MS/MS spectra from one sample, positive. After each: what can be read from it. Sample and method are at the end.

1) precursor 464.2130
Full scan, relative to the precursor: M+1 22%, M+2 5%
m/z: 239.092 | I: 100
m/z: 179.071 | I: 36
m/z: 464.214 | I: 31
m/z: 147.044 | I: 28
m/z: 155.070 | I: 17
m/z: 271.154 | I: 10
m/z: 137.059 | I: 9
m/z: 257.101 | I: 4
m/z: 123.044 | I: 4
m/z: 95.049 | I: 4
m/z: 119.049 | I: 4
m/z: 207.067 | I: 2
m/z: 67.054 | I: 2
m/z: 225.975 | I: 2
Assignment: Ion formula probably C20H34NO11+. tR 2.0 min. Collision energy 30.

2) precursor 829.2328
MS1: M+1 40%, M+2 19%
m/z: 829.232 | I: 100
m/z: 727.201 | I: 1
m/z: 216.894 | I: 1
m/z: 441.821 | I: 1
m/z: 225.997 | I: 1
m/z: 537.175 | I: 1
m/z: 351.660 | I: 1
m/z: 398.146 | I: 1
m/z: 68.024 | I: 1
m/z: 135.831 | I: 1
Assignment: The ion is C38H46KO18+. This ion alone may not settle the call. tR 1.8 min. Collision energy 30.

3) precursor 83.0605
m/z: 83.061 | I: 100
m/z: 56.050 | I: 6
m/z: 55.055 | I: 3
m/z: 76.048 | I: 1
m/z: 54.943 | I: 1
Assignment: Precursor loses HCN to 56.050. Ion formula probably C4H7N2+. tR 1.9 min. Collision energy 30.
Candidates for C4H6N2 [M+H]+, with the chance of each: Fomepizole, Cc1cn[nH]c1: 13% | 1-Methylimidazole, Cn1ccnc1: 3% | other: 84%

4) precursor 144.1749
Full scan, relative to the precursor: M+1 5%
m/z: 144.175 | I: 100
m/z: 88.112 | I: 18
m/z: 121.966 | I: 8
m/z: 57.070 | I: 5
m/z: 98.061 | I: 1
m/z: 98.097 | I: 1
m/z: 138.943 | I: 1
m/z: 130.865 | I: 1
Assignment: Precursor loses C4H8 to 88.112. Likely formula C9H21N ([M+H]+, ion C9H22N+). This scan alone may not settle the call. tR 2.0 min. Collision energy 30.
Candidates for C9H21N [M+H]+, with the chance of each: Tripropylamine, CCCN(CCC)CCC: 9% | N-ethyl-N-propylbutan-1-amine, CCCCN(CC)CCC (in silico): 4% | other: 87%

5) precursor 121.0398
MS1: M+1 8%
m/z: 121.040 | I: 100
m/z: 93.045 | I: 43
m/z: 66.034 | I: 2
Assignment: Precursor loses CO to 93.045. Assigned ions: 93.045 C5H5N2+, 66.034 C4H4N+. The ion is C6H5N2O+. tR 1.8 min. Collision energy 30.
Candidates for C6H4N2O [M+H]+, with the chance of each: 2-formylpyrrole-1-carbonitrile, N#Cn1cccc1C=O: 4% | pyrrolo[1,2-a]imidazol-5-one, O=C1C=Cc2nccn21: 4% | 5-formyl-1H-pyrrole-2-carbonitrile, N#Cc1ccc(C=O)[nH]1: 4% | other: 88%

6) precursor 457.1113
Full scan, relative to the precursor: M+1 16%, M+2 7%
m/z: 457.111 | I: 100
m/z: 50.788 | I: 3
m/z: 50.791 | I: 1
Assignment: Ion formula probably C21H22NaO10+. This scan alone may not settle the call. tR 1.9 min. Collision energy 30.

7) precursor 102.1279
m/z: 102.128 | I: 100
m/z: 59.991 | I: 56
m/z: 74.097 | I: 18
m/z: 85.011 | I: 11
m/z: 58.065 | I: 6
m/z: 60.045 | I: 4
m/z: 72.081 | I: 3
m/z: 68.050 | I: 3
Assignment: Precursor loses C2H4 to 74.097. The ion is C6H16N+. The spectrum may be mixed. tR 1.6 min. Collision energy 30.

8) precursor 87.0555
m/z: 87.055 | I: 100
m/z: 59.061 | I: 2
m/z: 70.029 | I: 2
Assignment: Precursor loses NH3 to 70.029, CO to 59.061. Likely formula C3H6N2O ([M+H]+, ion C3H7N2O+). tR 1.8 min. Collision energy 30.
Candidates for C3H6N2O [M+H]+, with the chance of each: 2-Imidazolidinone, O=C1NCCN1: 30% | 2-oxopropanimidamide, CC(=O)C(=N)N: 4% | 4,5-dihydro-1,3-oxazol-2-amine, NC1=NCCO1: 3% | other: 63%

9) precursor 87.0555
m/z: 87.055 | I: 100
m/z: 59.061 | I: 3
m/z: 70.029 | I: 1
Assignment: Precursor loses NH3 to 70.029, CO to 59.061. The ion is C3H7N2O+. This scan alone may not settle the call. tR 1.9 min. Collision energy 30.
Candidates for C3H6N2O [M+H]+, with the chance of each: 2-Imidazolidinone, O=C1NCCN1: 11% | 2-aminoprop-2-enamide, C=C(N)C(N)=O: 9% | N-(1-aminoethylidene)formamide, CC(N)=NC=O: 7% | 3-(methylamino)aziridin-2-one, CNC1NC1=O: 4% | 3-oxopropanimidamide, N=C(N)CC=O: 4% | other: 65%

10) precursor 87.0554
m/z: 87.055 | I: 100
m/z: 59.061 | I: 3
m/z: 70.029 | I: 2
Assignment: Precursor loses NH3 to 70.029, CO to 59.061. The ion is C3H7N2O+. tR 1.9 min. Collision energy 30.
Candidates for C3H6N2O [M+H]+, with the chance of each: 2-Imidazolidinone, O=C1NCCN1: 12% | 2-aminoprop-2-enamide, C=C(N)C(N)=O: 10% | N-(1-aminoethylidene)formamide, CC(N)=NC=O: 8% | 3-(methylamino)aziridin-2-one, CNC1NC1=O: 5% | 3-oxopropanimidamide, N=C(N)CC=O: 4% | other: 61%

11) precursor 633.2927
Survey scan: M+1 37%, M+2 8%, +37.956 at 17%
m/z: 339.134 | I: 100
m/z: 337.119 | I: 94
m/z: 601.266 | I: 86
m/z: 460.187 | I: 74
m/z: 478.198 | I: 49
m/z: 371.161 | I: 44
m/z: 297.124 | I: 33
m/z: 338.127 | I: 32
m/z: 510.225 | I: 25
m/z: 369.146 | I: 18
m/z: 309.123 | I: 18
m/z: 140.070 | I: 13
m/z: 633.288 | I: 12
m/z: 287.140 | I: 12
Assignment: Precursor loses CH4O to 601.266. Tentatively C=CC1=C(C)C(Cc2[nH]c(C3c4[nH]c(CC5NC(=O)C(C)=C5CCO)c(C)c4C(=O)C3C(=O)OC)c(CCC(=O)O)c2C)NC1=O (C34H40N4O8, [M+H]+). tR 1.7 min. Collision energy 30.
Candidates for C34H40N4O8 [M+H]+, with the chance of each: C=CC1=C(C)C(Cc2[nH]c(C3c4[nH]c(CC5NC(=O)C(C)=C5CCO)c(C)c4C(=O)C3C(=O)OC)c(CCC(=O)O)c2C)NC1=O: 67% | other: 33%

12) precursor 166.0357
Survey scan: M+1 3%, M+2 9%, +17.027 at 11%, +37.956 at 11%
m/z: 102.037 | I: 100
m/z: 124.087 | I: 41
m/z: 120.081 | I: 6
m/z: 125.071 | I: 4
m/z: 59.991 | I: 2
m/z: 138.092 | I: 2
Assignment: Ion formula probably C5H12NOS2+. tR 1.6 min. Collision energy 30.
Candidates for C5H11NOS2 [M+H]+, with the chance of each: 4-methylsulfinylbutanethioamide, CS(=O)CCCC(N)=S: 19% | N-[3-[(R)-methylsulfinyl]propyl]methanethioamide, CS(=O)CCCNC=S: 4% | CCCNC(=S)[S+](C)[O-] (in silico): 3% | other: 74%

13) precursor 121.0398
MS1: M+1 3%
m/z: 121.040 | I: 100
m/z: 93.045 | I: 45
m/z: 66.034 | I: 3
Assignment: Precursor loses CO to 93.045. The ion is C6H5N2O+. tR 1.6 min. Collision energy 30.
Candidates for C6H4N2O [M+H]+, with the chance of each: 2-formylpyrrole-1-carbonitrile, N#Cn1cccc1C=O: 4% | pyrrolo[1,2-a]imidazol-5-one, O=C1C=Cc2nccn21: 4% | 5-formyl-1H-pyrrole-2-carbonitrile, N#Cc1ccc(C=O)[nH]1: 4% | other: 88%

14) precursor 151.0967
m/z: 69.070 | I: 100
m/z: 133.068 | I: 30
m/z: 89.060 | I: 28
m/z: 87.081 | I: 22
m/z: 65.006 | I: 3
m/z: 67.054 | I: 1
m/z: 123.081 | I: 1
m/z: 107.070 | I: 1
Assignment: Tentatively Triethylene glycol, OCCOCCOCCO (C6H14O4, [M+H]+). Likely class: Organooxygen compounds. The spectrum may be mixed. tR 1.7 min. Collision energy 30.
Candidates for C6H14O4 [M+H]+, with the chance of each: Triethylene glycol, OCCOCCOCCO: 56% | 1-[1-(1-hydroxyethoxy)ethoxy]ethanol, CC(O)OC(C)OC(C)O: 4% | 1-[1-(2-hydroxyethoxy)ethoxy]ethanol, CC(O)OC(C)OCCO: 3% | other: 37%

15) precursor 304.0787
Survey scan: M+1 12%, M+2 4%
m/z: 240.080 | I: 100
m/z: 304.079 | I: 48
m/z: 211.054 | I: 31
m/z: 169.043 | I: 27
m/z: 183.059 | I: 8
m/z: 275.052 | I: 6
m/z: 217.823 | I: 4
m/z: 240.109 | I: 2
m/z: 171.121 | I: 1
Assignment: Formula candidates: C11H18N3O3S2+ 0.76. Top candidate: [M+H]+ of C11H17N3O3S2. Under C11H18N3O3S2+: fragments: 240.080 C10H14N3O2S+, 211.054 C9H11N2O2S+, 183.059 C8H11N2OS+, 169.043 C7H9N2OS+. tR 1.7 min. Collision energy 30.

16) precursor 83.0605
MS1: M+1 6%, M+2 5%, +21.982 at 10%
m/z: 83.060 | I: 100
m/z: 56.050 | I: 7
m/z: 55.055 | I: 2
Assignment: Precursor loses HCN to 56.050. Likely formula C4H6N2 ([M+H]+, ion C4H7N2+). This scan alone may not settle the call. tR 1.6 min. Collision energy 30.
Candidates for C4H6N2 [M+H]+, with the chance of each: Fomepizole, Cc1cn[nH]c1: 31% | 1-Methylimidazole, Cn1ccnc1: 11% | 2-Methylimidazole, Cc1ncc[nH]1: 6% | other: 52%

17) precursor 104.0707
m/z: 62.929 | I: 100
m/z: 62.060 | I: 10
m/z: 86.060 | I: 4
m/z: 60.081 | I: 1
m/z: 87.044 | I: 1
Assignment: The ion is C4H10NO2+. Some main peaks are unassigned, so the spectrum may be mixed. The spectrum may be mixed. tR 1.6 min. Collision energy 30.

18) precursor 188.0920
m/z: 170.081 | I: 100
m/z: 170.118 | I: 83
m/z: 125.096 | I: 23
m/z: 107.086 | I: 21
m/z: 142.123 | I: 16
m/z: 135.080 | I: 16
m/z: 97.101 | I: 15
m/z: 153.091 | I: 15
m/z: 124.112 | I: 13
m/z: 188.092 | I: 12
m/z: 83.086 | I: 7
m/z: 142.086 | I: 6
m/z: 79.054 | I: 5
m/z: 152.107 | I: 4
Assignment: Precursor loses H2O to 170.081. Peaks explained: 170.081 C8H12NO3+, 142.086 C7H12NO2+, 97.101 C7H13+, 83.086 C6H11+. Tentatively 4-morpholin-4-yl-4-oxobutanoic acid, O=C(O)CCC(=O)N1CCOCC1 (C8H13NO4, [M+H]+). The spectrum may be mixed. tR 1.7 min. Collision energy 30.

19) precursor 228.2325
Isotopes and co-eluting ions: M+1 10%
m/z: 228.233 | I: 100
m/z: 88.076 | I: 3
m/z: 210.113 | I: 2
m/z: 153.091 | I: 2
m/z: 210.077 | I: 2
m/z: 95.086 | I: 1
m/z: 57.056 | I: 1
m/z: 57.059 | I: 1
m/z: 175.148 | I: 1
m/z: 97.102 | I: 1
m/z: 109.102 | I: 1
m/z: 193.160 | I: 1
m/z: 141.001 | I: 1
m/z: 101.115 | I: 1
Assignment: Ion formula probably C14H30NO+. tR 1.7 min. Collision energy 30.

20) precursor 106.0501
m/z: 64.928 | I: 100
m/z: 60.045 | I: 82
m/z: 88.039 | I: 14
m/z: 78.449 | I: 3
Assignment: Precursor loses H2O to 88.039, CH2O2 to 60.045. Likely formula C3H7NO3 ([M+H]+, ion C3H8NO3+). Some main peaks are unassigned, so the spectrum may be mixed. tR 1.9 min. Collision energy 30.

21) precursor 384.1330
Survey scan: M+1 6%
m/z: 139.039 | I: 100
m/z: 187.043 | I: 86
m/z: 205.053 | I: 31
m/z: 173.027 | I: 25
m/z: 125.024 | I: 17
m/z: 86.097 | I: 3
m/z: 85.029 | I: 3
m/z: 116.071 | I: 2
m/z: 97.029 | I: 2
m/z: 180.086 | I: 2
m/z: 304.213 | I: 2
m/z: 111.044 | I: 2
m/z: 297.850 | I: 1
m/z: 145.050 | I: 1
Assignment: Fragment formulas: 205.053 C8H13O4S+, 187.043 C8H11O3S+, 173.027 C7H9O3S+, 139.039 C7H7O3+, 125.024 C6H5O3+. Likely formula C14H22O9S ([M+NH4]+, ion C14H26NO9S+). tR 1.9 min. Collision energy 30.

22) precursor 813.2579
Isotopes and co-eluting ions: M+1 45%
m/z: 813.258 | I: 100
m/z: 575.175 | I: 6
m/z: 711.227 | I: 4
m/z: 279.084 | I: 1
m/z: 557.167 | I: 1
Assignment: Likely formula C38H46O18 ([M+Na]+, ion C38H46NaO18+). This ion alone may not settle the call. tR 1.9 min. Collision energy 30.

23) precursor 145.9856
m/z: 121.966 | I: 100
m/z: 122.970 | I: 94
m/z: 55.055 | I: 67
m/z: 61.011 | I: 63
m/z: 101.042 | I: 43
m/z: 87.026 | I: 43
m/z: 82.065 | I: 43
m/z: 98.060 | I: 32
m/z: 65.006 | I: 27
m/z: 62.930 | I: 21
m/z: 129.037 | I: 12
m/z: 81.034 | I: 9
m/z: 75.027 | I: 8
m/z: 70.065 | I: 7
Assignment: Unassigned. The spectrum may be mixed. tR 1.6 min. Collision energy 30.

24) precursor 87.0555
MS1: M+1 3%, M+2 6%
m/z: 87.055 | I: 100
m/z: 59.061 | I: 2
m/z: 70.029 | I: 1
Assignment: Precursor loses NH3 to 70.029, CO to 59.061. Assigned ions: 70.029 C3H4NO+, 59.061 C2H7N2+. Likely formula C3H6N2O ([M+H]+, ion C3H7N2O+). tR 1.8 min. Collision energy 30.
Candidates for C3H6N2O [M+H]+, with the chance of each: 2-Imidazolidinone, O=C1NCCN1: 30% | 2-oxopropanimidamide, CC(=O)C(=N)N: 4% | 4,5-dihydro-1,3-oxazol-2-amine, NC1=NCCO1: 3% | other: 63%

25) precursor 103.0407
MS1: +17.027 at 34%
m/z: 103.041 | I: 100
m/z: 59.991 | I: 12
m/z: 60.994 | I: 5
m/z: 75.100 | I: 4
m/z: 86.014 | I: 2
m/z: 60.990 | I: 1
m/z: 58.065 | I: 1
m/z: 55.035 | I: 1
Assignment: Precursor loses NH3 to 86.014. Likely formula C4H7NS ([M+H]+, ion C4H8NS+). What was isolated is the M+1 isotope of that ion. tR 1.6 min. Collision energy 30.

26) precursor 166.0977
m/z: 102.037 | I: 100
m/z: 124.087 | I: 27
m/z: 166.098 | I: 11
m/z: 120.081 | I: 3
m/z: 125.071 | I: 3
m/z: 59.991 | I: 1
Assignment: Likely formula C8H11N3O ([M+H]+, ion C8H12N3O+). Some main peaks are unassigned, so the spectrum may be mixed. The spectrum may be mixed. tR 1.6 min. Collision energy 30.

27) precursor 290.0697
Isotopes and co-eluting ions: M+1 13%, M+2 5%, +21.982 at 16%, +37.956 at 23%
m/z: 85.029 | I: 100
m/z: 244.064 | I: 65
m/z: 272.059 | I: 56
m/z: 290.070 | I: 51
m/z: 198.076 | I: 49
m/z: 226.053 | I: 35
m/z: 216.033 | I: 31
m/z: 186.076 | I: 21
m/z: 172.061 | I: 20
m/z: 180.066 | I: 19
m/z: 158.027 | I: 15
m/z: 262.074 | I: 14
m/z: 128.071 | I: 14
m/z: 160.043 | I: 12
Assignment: Precursor loses H2O to 272.059, CH2O2 to 244.064, CH2O2 + H2O to 226.053, C5H8O4 to 158.027. Peaks explained: 272.059 C11H14NO5S+, 244.064 C10H14NO4S+, 85.029 C4H5O2+. Likely formula C11H15NO6S ([M+H]+, ion C11H16NO6S+). tR 1.7 min. Collision energy 30.

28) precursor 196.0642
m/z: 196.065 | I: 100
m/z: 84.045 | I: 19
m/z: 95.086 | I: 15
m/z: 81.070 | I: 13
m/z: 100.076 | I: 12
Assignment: [M+H]+ of C6H13NO4S, probably MES, O=S(=O)(O)CCN1CCOCC1. The spectrum may be mixed. tR 1.7 min. Collision energy 30.
Candidates for C6H13NO4S [M+H]+, with the chance of each: MES, O=S(=O)(O)CCN1CCOCC1: 75% | other: 25%

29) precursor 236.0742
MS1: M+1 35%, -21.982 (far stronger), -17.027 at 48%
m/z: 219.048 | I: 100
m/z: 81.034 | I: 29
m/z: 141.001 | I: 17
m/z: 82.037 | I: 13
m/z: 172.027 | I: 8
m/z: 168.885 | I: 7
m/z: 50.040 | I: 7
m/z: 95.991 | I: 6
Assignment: Precursor loses NH3 to 219.048. Small ions: 81.034 C5H5O+. tR 1.7 min. Collision energy 30.

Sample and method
Source: Arabidopsis thaliana
Mass spectrometer: Thermo Q Exactive HF hybrid Orbitrap
Run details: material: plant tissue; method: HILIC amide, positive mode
Title: Arabidopsis Nit1 knockout metabolomics
